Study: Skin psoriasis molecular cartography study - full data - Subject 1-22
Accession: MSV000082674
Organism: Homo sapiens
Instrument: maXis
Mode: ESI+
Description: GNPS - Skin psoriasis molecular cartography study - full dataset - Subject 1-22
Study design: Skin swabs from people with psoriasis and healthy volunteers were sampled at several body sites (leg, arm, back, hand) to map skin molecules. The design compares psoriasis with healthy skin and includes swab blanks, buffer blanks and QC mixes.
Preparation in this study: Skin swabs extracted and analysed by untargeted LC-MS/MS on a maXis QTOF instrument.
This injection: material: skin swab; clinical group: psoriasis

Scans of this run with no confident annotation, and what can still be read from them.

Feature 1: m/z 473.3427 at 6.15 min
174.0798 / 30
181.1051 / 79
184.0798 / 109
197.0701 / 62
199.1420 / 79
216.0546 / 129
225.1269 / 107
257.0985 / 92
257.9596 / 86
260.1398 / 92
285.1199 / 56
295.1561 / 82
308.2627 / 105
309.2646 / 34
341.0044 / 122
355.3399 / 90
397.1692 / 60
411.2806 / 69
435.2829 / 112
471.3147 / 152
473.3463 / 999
Ion formula probably C24H50NaO7+. Another ion of the same compound would help confirm this.

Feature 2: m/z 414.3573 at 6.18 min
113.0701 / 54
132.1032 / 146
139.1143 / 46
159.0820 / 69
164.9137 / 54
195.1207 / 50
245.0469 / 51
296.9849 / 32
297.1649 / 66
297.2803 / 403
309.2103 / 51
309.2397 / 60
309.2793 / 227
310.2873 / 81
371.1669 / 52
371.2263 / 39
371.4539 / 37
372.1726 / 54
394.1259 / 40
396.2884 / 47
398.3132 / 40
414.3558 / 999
Composition C24H48NO4+; not identified further.

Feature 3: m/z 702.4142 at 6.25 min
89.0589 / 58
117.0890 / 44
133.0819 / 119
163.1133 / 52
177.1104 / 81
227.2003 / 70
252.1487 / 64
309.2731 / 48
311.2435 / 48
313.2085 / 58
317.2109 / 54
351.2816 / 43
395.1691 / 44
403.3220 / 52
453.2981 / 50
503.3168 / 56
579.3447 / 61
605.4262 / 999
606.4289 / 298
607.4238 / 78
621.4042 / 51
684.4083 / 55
Small ions: 89.0589 C4H9O2+. Formula: undetermined. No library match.

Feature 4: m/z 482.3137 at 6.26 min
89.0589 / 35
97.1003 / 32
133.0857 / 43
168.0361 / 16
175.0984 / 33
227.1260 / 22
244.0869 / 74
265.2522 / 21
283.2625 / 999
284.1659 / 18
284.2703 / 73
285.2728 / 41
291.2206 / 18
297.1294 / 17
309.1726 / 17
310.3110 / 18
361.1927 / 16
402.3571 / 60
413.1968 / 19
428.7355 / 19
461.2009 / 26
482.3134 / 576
Ranked ion formulas (unconfirmed): C23H48NO7S+ (score 0.17, explains 76%). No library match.

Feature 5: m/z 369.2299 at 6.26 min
95.0835 / 106
106.0493 / 384
107.0700 / 999 <C4H11O3+>
135.1154 / 91
167.0697 / 140 <C9H11O3+>
175.1434 / 54
187.0330 / 177
227.1630 / 135
241.1097 / 167 <C9H21O5S+ loss of C8H16O>
289.2676 / 103
297.2136 / 84
302.9735 / 47
350.3020 / 84
351.2580 / 69
361.3242 / 32
367.2176 / 113
367.2492 / 138
367.2809 / 89
C17H37O6S+; most likely C17H36O6S as [M+H]+. No structure assigned. Class: Organic sulfuric acids and derivatives. A better scan would help confirm this. Estimated probability 0.80.
Candidates for C17H36O6S [M+H]+, with the chance of each: 0.33 2-(2-tridecoxyethoxy)ethyl hydrogen sulfate, CCCCCCCCCCCCCOCCOCCOS(=O)(=O)O; 0.09 2-(2-tridecan-2-yloxyethoxy)ethyl hydrogen sulfate, CCCCCCCCCCCC(C)OCCOCCOS(=O)(=O)O; 0.58 none of these

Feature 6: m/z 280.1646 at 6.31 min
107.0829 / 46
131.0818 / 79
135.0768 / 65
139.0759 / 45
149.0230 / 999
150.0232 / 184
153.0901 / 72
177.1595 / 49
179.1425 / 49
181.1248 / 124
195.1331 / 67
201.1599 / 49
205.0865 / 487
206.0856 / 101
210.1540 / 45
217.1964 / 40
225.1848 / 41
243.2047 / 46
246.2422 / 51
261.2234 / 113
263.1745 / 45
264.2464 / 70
C16H23O4+; most likely C16H22O4 as [M+H]+. No structure assigned. Class: Benzene and substituted derivatives. What was isolated is the M+1 isotope of that ion. Estimated probability 0.83.

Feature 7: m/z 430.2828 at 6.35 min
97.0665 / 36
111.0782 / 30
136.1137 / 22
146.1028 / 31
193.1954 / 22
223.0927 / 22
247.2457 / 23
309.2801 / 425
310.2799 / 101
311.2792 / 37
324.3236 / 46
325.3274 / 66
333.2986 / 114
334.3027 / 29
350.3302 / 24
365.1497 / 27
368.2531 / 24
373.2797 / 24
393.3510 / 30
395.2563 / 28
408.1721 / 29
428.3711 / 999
Ion formula probably C19H44NO7S+. Another ion of the same compound would help confirm this. Much of the strong signal is not assigned to this ion.

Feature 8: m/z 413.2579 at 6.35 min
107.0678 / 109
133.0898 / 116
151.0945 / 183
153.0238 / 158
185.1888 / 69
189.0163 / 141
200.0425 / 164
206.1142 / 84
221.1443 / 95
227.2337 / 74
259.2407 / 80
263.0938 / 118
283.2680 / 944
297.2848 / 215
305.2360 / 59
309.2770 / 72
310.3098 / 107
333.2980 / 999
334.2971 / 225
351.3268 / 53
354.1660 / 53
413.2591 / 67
Composition C19H41O7S+; not identified further. A better scan would help confirm this.

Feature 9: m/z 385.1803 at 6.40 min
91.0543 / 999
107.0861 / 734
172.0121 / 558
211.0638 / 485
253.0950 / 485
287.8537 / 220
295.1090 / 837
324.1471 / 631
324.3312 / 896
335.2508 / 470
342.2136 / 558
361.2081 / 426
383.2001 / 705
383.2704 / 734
Small ions: 107.0861 C8H11+, 91.0543 C7H7+. Formula: undetermined. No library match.

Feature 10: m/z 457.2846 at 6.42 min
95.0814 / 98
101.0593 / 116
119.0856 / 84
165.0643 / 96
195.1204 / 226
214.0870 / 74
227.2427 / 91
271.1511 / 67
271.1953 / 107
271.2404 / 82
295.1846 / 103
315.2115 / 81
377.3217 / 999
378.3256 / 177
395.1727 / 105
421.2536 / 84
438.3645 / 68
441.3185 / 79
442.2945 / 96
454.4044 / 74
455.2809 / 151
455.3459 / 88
Ion formula probably C21H45O8S+. A better scan would help confirm this. Much of the strong signal is not assigned to this ion.

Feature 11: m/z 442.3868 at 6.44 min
99.1171 / 106 <C7H15+>
103.0506 / 150
133.0857 / 80
154.0853 / 77 <C8H12NO2+>
182.0936 / 102 <C10H14O3+•>
219.0851 / 88
309.2788 / 999 <C20H37O2+ loss of C6H15NO2>
310.2651 / 114 <C23H34+•>
310.2879 / 186
311.1821 / 95
315.2208 / 94
323.3004 / 88
324.2996 / 69
329.1239 / 75
331.2335 / 72
333.1465 / 74
337.1818 / 75
375.2073 / 80
375.2437 / 83
405.2979 / 78
440.3684 / 74
442.3912 / 545 <C26H52NO4+ precursor>
Ion formula probably C26H52NO4+. Estimated probability 0.69.

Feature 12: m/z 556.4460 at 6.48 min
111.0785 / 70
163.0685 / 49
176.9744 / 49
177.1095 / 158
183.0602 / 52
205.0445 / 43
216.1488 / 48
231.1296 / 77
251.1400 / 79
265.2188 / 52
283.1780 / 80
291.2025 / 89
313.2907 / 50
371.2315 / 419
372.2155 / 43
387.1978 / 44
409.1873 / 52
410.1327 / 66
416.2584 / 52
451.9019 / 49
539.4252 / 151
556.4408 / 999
Ion formula probably C28H62NO9+. A better scan would help confirm this.

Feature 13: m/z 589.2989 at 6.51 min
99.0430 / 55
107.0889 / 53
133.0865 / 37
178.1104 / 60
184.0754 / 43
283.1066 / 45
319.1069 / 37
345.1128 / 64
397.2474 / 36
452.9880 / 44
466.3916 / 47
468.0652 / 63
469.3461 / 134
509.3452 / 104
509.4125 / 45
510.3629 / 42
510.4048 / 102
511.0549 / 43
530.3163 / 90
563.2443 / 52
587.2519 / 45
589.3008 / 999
Precursor loses SO3 to 509.3452. Small ions: 133.0865 C6H13O3+. Formula: undetermined. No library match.

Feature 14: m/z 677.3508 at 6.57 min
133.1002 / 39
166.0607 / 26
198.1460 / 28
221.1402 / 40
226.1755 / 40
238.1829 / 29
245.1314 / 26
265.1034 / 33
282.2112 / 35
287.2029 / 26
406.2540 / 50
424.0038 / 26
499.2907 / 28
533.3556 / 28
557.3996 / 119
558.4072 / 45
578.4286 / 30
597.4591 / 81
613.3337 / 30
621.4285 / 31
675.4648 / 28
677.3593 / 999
Precursor loses CH2O2 + H2O to 613.3337. Formula: undetermined. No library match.

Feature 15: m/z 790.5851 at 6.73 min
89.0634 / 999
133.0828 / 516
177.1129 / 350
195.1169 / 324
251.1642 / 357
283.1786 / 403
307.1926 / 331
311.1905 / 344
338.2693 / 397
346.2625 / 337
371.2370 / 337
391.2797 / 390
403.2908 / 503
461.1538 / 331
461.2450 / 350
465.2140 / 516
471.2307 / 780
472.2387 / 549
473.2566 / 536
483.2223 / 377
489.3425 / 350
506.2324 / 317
Ion formula probably C39H84NO14+. This spectrum alone may not be enough to confirm it.

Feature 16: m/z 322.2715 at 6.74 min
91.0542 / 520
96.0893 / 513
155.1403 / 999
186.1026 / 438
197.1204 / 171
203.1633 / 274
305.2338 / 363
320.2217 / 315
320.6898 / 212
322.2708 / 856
Ion formula probably C20H36NO2+. A better scan would help confirm this.

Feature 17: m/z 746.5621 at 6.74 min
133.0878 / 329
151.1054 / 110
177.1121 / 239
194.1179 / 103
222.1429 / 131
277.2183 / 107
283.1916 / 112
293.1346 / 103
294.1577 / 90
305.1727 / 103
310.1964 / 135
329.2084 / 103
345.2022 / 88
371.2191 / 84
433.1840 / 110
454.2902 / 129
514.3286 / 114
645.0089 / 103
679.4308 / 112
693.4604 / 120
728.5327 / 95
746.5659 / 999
Ion formula probably C37H80NO13+.

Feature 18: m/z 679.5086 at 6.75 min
89.0589 / 84
112.1189 / 74
138.0563 / 69
169.0867 / 78 <C9H13O3+>
175.1501 / 69
231.0562 / 67
233.1730 / 95 <C12H25O4+>
239.2038 / 69
245.1380 / 77 <C12H21O5+>
283.2635 / 124 <C18H35O2+>
289.1742 / 91
351.2494 / 999 <C19H36NaO4+>
352.2563 / 147
353.2517 / 121
381.3109 / 77
383.1889 / 93
402.2285 / 80
451.3151 / 93
529.3116 / 69
581.3412 / 67
677.3745 / 85
677.4709 / 143
Probably MG 16:1, C19H36O4, as [2M+Na]+. Another ion of the same compound would help confirm this. Estimated probability 0.71.

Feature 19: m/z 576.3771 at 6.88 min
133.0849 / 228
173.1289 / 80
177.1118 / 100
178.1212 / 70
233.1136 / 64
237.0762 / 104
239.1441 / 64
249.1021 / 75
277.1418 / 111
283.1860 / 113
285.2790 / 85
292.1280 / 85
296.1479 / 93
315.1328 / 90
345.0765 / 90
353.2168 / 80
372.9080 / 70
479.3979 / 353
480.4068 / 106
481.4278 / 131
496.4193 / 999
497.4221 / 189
Ion formula probably C26H58NO10S+. Another ion of the same compound would help confirm this.

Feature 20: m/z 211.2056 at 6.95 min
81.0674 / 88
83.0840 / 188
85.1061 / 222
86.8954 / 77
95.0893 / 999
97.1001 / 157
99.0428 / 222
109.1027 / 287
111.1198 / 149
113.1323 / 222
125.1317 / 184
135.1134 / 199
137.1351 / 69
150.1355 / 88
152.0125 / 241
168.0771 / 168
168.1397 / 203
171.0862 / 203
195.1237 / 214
Ion formula probably C14H27O+. Much of the strong signal is not assigned to this ion.

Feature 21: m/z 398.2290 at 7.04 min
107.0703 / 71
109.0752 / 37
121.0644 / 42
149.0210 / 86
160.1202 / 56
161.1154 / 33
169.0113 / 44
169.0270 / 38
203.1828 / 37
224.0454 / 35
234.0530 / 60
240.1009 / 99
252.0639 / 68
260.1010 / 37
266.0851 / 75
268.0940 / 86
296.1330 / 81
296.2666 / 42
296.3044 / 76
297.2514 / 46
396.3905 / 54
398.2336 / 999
Composition C24H32NO4+; not identified further. A better scan would help confirm this.

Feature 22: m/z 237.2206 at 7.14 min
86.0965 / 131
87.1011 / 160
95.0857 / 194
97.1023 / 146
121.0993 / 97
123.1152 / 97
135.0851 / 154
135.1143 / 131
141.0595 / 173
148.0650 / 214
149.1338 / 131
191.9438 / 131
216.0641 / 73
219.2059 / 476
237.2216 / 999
Small ions: 97.1023 C7H13+, 95.0857 C7H11+. Formula: undetermined. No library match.
